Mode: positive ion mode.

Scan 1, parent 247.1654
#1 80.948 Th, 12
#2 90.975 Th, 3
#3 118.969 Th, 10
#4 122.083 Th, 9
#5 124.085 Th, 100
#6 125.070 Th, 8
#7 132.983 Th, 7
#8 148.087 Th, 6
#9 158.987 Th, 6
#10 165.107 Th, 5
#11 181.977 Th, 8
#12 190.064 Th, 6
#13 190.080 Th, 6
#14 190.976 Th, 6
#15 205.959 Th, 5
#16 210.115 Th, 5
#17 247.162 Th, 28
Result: Ion formula probably C11H23N2O4+. This scan alone may not settle the call. Observed at 815 s.

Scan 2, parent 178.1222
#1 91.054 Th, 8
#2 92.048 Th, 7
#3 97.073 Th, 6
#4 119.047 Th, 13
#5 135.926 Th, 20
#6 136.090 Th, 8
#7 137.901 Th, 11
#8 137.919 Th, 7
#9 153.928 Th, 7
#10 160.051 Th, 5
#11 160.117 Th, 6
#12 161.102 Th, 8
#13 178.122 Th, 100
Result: Ion formula probably C11H16NO+. This scan alone may not settle the call. Observed at 815 s.

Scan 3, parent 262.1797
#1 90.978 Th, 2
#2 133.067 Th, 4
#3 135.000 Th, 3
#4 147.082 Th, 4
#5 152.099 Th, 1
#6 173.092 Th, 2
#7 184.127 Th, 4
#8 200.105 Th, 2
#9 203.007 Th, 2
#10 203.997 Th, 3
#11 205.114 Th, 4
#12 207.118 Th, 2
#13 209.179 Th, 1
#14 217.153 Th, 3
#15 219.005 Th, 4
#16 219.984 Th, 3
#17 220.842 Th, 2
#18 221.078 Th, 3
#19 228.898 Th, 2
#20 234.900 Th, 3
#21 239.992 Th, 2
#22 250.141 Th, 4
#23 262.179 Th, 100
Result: Ion formula probably C16H24NO2+. This scan alone may not settle the call. Observed at 816 s.

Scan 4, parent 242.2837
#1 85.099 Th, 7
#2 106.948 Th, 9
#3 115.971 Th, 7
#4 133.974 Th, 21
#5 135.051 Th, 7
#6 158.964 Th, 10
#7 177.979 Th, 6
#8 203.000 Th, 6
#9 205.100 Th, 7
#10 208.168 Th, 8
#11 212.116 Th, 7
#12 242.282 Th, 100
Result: Ion formula probably C16H36N+. Observed at 819 s.

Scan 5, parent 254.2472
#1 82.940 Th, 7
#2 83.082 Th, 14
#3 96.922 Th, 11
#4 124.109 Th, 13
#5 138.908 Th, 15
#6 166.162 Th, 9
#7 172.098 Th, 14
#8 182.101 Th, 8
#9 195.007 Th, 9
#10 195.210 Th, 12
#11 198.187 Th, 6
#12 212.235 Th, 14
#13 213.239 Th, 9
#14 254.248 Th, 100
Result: Ion formula probably C16H32NO+. This scan alone may not settle the call. Observed at 824 s.

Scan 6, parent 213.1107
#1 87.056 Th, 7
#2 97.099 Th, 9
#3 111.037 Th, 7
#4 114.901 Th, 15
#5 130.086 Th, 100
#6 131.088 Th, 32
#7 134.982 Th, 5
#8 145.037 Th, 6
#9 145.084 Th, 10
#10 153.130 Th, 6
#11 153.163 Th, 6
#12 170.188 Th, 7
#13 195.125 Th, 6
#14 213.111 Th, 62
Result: No confident match or formula. Observed at 833 s.

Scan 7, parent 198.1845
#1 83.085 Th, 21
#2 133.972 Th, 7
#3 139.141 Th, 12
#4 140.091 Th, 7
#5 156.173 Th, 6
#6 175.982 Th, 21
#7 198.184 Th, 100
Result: Ion formula probably C12H24NO+. Observed at 834 s.

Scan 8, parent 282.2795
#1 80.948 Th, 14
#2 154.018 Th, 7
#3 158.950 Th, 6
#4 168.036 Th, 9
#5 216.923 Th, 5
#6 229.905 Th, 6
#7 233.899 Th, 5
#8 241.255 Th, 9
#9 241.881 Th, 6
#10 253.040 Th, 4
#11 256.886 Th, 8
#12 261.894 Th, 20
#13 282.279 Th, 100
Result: Ion formula probably C18H36NO+. Possibly formed in the source. Observed at 836 s.

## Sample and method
Organism or sample type: Mus musculus
MS platform: Bruker impact HD (Q-TOF)
Study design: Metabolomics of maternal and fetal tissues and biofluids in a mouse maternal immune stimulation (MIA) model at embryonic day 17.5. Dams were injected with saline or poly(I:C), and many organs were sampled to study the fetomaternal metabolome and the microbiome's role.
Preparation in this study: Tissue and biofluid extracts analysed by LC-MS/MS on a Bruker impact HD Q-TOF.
Sample metadata: time: embryonic day 17.5
Dataset: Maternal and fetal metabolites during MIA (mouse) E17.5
